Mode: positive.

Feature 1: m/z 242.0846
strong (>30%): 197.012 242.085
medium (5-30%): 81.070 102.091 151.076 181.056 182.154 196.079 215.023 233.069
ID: Losses from the precursor: CH2O2 to 196.079. Low-mass fragments fit 81.070 C6H9+. No confident formula. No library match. Retention 129 s.

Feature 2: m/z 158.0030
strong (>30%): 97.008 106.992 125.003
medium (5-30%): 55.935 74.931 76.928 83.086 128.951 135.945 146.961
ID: No confident formula. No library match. Retention 122 s.

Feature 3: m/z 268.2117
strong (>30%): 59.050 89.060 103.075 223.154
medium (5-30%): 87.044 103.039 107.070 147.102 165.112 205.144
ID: Likely formula C12H26O5 ([M+NH4]+, ion C12H30NO5+). A better scan would help confirm this. (p = 0.74). Retention 96 s.
Structure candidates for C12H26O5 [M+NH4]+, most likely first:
  3,6,9,12,15-Pentaoxaheptadecane, CCOCCOCCOCCOCCOCC (0.28)
  none of these (0.72)
Annotated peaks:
  m/z 59.050 C3H7O+
  m/z 87.044 C4H7O2+
  m/z 89.060 C4H9O2+
  m/z 103.039 C4H7O3+
  m/z 103.075 C5H11O2+
  m/z 107.070 C4H11O3+
  m/z 147.102 C7H15O3+
  m/z 165.112 C7H17O4+
  m/z 205.144 C10H21O4+ (loss of C2H9NO)
  m/z 223.154 C10H23O5+ (loss of C2H7N)

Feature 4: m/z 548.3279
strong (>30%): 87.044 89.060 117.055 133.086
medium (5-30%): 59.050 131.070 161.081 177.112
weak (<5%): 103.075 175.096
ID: [M+NH4]+ of C23H46O13, probably COC(=O)COCCOCCOCCOCCOCCOCCOCCOCCOCCOCCO. (p = 0.71). Retention 137 s.
Structure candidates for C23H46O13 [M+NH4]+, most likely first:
  COC(=O)COCCOCCOCCOCCOCCOCCOCCOCCOCCOCCO (0.71)
  O=C(O)CCOCCOCCOCCOCCOCCOCCOCCOCCOCCOCCO (0.04)
  none of these (0.25)
Annotated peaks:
  m/z 59.050 C3H7O+
  m/z 87.044 C4H7O2+
  m/z 89.060 C4H9O2+ from *CCOCCO
  m/z 103.075 C5H11O2+
  m/z 117.055 C5H9O3+
  m/z 131.070 C6H11O3+
  m/z 133.086 C6H13O3+ from *CCOCCOCCO
  m/z 161.081 C7H13O4+
  m/z 175.096 C8H15O4+
  m/z 177.112 C8H17O4+ from *CCOCCOCCOCCO

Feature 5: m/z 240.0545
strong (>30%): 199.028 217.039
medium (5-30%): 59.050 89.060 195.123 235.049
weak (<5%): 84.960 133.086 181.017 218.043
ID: Likely metal adduct ion. (p = 0.58). Retention 96 s.

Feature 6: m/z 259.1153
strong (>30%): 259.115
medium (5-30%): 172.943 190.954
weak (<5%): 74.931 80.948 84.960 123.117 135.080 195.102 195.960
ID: The ion is C10H20NaO6+. Another ion of the same compound would help confirm this. Retention 109 s.

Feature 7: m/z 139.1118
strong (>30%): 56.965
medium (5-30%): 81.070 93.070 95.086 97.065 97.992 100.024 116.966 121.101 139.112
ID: The ion is C9H15O+. Much of the strong signal is not assigned to this ion. Retention 124 s.

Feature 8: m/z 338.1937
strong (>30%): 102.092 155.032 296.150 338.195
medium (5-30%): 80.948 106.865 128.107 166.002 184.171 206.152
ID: Ion formula probably C16H29NNaO5+. Another ion of the same compound would help confirm this. Retention 100 s.

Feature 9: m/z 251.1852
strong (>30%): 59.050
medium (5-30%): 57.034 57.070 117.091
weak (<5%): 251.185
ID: [M+H]+ of C12H26O5; best candidate, uncertain: Tetrapropylene glycol, CC(O)COC(C)COC(C)COC(C)CO. Likely class: Organooxygen compounds. (p = 0.53). Retention 130 s.
Structure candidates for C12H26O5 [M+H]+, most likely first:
  Tetrapropylene glycol, CC(O)COC(C)COC(C)COC(C)CO (0.53)
  CC(O)COCC(C)OC(C)COCC(C)O (0.07)
  1-[2-[2-(2-hydroxypropoxy)propoxy]propoxy]propan-2-ol, CC(O)COCC(C)OCC(C)OCC(C)O (0.06)
  3-[3-[3-(3-hydroxypropoxy)propoxy]propoxy]propan-1-ol, OCCCOCCCOCCCOCCCO (0.04)
  none of these (0.30)
Annotated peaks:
  m/z 57.034 C3H5O+
  m/z 57.070 C4H9+
  m/z 59.050 C3H7O+
  m/z 117.091 C6H13O2+
  m/z 251.185 precursor

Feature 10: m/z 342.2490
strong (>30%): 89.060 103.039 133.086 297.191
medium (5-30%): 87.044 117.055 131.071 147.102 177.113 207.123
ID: Likely formula C15H32O7 ([M+NH4]+, ion C15H36NO7+). (p = 0.77). Retention 106 s.
Annotated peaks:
  m/z 87.044 C4H7O2+
  m/z 89.060 C4H9O2+
  m/z 103.039 C4H7O3+
  m/z 117.055 C5H9O3+
  m/z 131.071 C6H11O3+
  m/z 133.086 C6H13O3+
  m/z 147.102 C7H15O3+
  m/z 177.113 C8H17O4+
  m/z 297.191 C13H29O7+ (loss of C2H7N)

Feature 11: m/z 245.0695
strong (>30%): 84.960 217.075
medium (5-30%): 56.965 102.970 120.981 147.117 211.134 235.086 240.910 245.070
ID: Losses from the precursor: CO to 217.075. No confident formula. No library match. Retention 128 s.

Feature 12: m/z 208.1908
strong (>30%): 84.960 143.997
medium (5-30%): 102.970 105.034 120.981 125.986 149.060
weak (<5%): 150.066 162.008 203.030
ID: Ion formula probably C10H26NO3+. This spectrum alone may not be enough to confirm it. Much of the strong signal is not assigned to this ion. Retention 135 s.

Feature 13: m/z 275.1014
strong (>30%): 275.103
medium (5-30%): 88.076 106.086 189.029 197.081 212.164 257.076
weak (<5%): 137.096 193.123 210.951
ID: Ion formula probably C10H21NaO5P+. Another ion of the same compound would help confirm this. Retention 118 s.

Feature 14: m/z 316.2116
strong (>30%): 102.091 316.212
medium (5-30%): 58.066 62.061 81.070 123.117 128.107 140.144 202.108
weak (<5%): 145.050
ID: Likely formula C16H29NO5 ([M+H]+, ion C16H30NO5+). (p = 0.88). Retention 113 s.
Structure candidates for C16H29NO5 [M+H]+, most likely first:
  COC(=O)CCC(=O)OCCN1C(C)(C)CC(O)CC1(C)C (0.11)
  CC1(C)CC(OC(=O)CCCC(=O)O)CC(C)(C)N1CCO (in silico) (0.03)
  COC(=O)CCC(=O)OC1CC(C)(C)N(CCO)C(C)(C)C1 (in silico) (0.03)
  none of these (0.83)
Annotated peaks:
  m/z 58.066 C3H8N+
  m/z 62.061 C2H8NO+
  m/z 81.070 C6H9+
  m/z 102.091 C5H12NO+
  m/z 123.117 C9H15+
  m/z 128.107 C7H14NO+
  m/z 140.144 C9H18N+
  m/z 145.050 C6H9O4+
  m/z 202.108 C9H16NO4+
  m/z 316.212 precursor

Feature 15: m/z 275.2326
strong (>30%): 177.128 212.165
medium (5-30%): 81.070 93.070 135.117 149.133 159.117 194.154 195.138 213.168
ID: Ion formula probably C14H31N2O3+. Another ion of the same compound would help confirm this. (p = 0.76). Retention 138 s.
Annotated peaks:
  m/z 81.070 C6H9+
  m/z 93.070 C7H9+
  m/z 135.117 C10H15+
  m/z 149.133 C11H17+
  m/z 194.154 C12H20NO+ (loss of C2H11NO2)
  m/z 212.165 C12H22NO2+ (loss of C2H9NO)

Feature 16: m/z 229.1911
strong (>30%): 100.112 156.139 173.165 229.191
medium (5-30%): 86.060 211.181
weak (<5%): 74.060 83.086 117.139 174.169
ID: [M+H]+ of C12H24N2O2, probably N-[6-(propanoylamino)hexyl]propanamide, CCC(=O)NCCCCCCNC(=O)CC. Likely class: Carboxylic acids and derivatives. (p = 0.74). Retention 121 s.
Structure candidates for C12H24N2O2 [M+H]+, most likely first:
  N-[6-(propanoylamino)hexyl]propanamide, CCC(=O)NCCCCCCNC(=O)CC (0.74)
  none of these (0.26)
Annotated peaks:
  m/z 86.060 C4H8NO+ from *CNC(=O)CC
  m/z 100.112 C6H14N+
  m/z 117.139 C6H17N2+
  m/z 156.139 C9H18NO+ from *CCCCCCNC(=O)CC
  m/z 173.165 C9H21N2O+ from *NCCCCCCNC(=O)CC
  m/z 211.181 C12H23N2O+ (loss of H2O)
  m/z 229.191 precursor

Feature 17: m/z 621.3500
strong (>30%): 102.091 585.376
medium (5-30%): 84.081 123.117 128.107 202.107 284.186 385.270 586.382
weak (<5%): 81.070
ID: Losses from the precursor: HCl to 585.376. Low-mass fragments fit 123.117 C9H15+, 102.091 C5H12NO+, 84.081 C5H10N+. No confident formula. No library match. Retention 107 s.

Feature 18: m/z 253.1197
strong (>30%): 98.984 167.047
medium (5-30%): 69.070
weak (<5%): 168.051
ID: Ion formula probably C10H22O5P+. (p = 0.71). Retention 118 s.
Structure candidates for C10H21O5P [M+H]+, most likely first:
  CC(C)(CO)COP1(=O)OCC(C)(C)CO1 (in silico) (0.14)
  CCC(OP1(=O)OCC(C)(C)CO1)C(C)O (0.07)
  none of these (0.79)
Annotated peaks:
  m/z 69.070 C5H9+
  m/z 98.984 H4O4P+
  m/z 167.047 C5H12O4P+ (loss of C5H10O)

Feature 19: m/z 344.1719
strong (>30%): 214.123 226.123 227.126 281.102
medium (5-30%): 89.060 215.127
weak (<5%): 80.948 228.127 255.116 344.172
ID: Low-mass fragments fit 89.060 C4H9O2+. Ranked ion formulas (unconfirmed): C16H26NO7+ (score 0.10, explains 66%). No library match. Retention 141 s.

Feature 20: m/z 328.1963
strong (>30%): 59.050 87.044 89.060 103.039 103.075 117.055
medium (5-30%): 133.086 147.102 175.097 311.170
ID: [M+NH4]+ of C13H26O8; best candidate, uncertain: COC(=O)COCCOCCOCCOCCOCCO. (p = 0.67). Retention 111 s.
Structure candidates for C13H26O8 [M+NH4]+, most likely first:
  COC(=O)COCCOCCOCCOCCOCCO (0.67)
  none of these (0.33)
Annotated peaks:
  m/z 59.050 C3H7O+
  m/z 87.044 C4H7O2+
  m/z 89.060 C4H9O2+
  m/z 103.039 C4H7O3+
  m/z 103.075 C5H11O2+
  m/z 117.055 C5H9O3+
  m/z 133.086 C6H13O3+
  m/z 147.102 C7H15O3+
  m/z 175.097 C8H15O4+
  m/z 311.170 C13H27O8+ (loss of NH3)

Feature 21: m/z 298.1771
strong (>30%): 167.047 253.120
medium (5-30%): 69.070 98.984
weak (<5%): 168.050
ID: Ion formula probably C17H25NNaO2+. Another ion of the same compound would help confirm this. (p = 0.80). Retention 144 s.
Annotated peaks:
  m/z 69.070 C5H9+
  m/z 167.047 C10H8NaO+
  m/z 253.120 C15H18NaO2+ (loss of C2H7N)

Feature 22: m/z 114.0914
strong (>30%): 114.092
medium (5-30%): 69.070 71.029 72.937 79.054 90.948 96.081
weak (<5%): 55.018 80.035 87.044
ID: The ion is C6H12NO+. Retention 95 s.

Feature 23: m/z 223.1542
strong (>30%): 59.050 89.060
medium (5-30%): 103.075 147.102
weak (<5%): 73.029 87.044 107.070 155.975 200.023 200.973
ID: [M+H]+ of C10H22O5; probably Tetraglyme, COCCOCCOCCOCCOC or a near isomer. Likely class: Organooxygen compounds. (p = 0.72). Retention 100 s.
Structure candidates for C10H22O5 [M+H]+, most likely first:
  Tetraglyme, COCCOCCOCCOCCOC (0.39)
  CC(O)COC(C)COCCOCCO (in silico) (0.04)
  none of these (0.57)
Annotated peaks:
  m/z 59.050 C3H7O+
  m/z 73.029 C3H5O2+
  m/z 89.060 C4H9O2+
  m/z 103.075 C5H11O2+
  m/z 147.102 C7H15O3+ (loss of C3H8O2)

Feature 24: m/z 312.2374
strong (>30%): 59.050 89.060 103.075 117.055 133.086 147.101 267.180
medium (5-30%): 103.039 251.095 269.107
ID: Ion formula probably C14H34NO6+. This spectrum alone may not be enough to confirm it. (p = 0.67). Retention 110 s.
Annotated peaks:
  m/z 59.050 C3H7O+
  m/z 89.060 C4H9O2+
  m/z 103.039 C4H7O3+
  m/z 103.075 C5H11O2+
  m/z 117.055 C5H9O3+
  m/z 133.086 C6H13O3+
  m/z 147.101 C7H15O3+
  m/z 267.180 C12H27O6+ (loss of C2H7N)

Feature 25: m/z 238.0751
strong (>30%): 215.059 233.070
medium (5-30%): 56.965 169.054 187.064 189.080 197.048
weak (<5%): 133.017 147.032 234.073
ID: Likely metal adduct ion. (p = 0.54). Retention 132 s.

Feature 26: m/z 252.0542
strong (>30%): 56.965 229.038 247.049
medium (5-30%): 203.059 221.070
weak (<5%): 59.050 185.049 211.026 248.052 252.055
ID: Likely calcium adduct ion: CaC10H14NO4+. (p = 0.74). Retention 125 s.

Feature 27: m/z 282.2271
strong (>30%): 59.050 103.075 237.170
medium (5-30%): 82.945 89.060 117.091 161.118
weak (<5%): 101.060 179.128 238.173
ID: Ion formula probably C13H32NO5+. (p = 0.70). Retention 114 s.
Annotated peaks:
  m/z 59.050 C3H7O+
  m/z 89.060 C4H9O2+
  m/z 103.075 C5H11O2+
  m/z 117.091 C6H13O2+
  m/z 179.128 C8H19O4+
  m/z 237.170 C11H25O5+ (loss of C2H7N)

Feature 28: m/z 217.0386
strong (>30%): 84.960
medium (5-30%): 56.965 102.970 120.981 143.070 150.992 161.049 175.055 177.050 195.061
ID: Likely calcium adduct ion: CaC7H13O5+. (p = 0.56). Retention 99 s.

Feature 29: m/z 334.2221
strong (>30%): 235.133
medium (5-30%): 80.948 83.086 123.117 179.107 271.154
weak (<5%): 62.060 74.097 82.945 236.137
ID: Ion formula probably C16H32NO6+. (p = 0.69). Retention 108 s.
Annotated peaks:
  m/z 83.086 C6H11+
  m/z 123.117 C9H15+
  m/z 179.107 C11H15O2+
  m/z 235.133 C14H19O3+ (loss of C2H13NO3)
  m/z 271.154 C14H23O5+ (loss of C2H9NO)

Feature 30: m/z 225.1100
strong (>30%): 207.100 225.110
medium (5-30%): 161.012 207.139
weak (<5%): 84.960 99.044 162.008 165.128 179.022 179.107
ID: Ion formula probably C10H18NaO4+. (p = 0.53). Retention 142 s.
Annotated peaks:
  m/z 99.044 C5H7O2+
  m/z 207.100 C10H16NaO3+ (loss of H2O)
  m/z 225.110 precursor

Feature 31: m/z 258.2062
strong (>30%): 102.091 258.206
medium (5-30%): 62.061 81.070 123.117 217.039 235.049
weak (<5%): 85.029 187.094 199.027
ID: The ion is C14H28NO3+. A better scan would help confirm this. (p = 0.95). Retention 96 s.
Annotated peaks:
  m/z 62.061 C2H8NO+
  m/z 81.070 C6H9+
  m/z 85.029 C4H5O2+
  m/z 102.091 C5H12NO+
  m/z 123.117 C9H15+
  m/z 258.206 precursor

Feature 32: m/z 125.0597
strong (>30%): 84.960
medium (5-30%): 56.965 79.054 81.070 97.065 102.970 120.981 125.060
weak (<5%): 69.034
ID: The ion is C7H9O2+. May be an in-source fragment. Much of the strong signal is not assigned to this ion. Retention 114 s.

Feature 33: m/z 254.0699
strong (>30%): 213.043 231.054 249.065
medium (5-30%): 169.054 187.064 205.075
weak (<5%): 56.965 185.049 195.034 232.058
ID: Likely metal adduct ion. (p = 0.73). Retention 122 s.

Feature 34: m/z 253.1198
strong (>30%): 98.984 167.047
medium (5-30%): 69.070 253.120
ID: Ion formula probably C10H22O5P+. Likely class: Organic phosphoric acids and derivatives. (p = 0.71). Retention 144 s.
Structure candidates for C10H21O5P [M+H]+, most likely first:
  CC(C)(CO)COP1(=O)OCC(C)(C)CO1 (in silico) (0.14)
  CCC(OP1(=O)OCC(C)(C)CO1)C(C)O (0.07)
  none of these (0.79)
Annotated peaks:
  m/z 69.070 C5H9+
  m/z 98.984 H4O4P+
  m/z 167.047 C5H12O4P+ (loss of C5H10O)
  m/z 253.120 precursor

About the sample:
Source given for the study: environmental samples
Mass spectrometer: Q Exactive
Preparation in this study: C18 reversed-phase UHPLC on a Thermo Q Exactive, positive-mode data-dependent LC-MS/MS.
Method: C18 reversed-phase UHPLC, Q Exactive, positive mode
Dataset: EMP 500 Metabolomics
Tags: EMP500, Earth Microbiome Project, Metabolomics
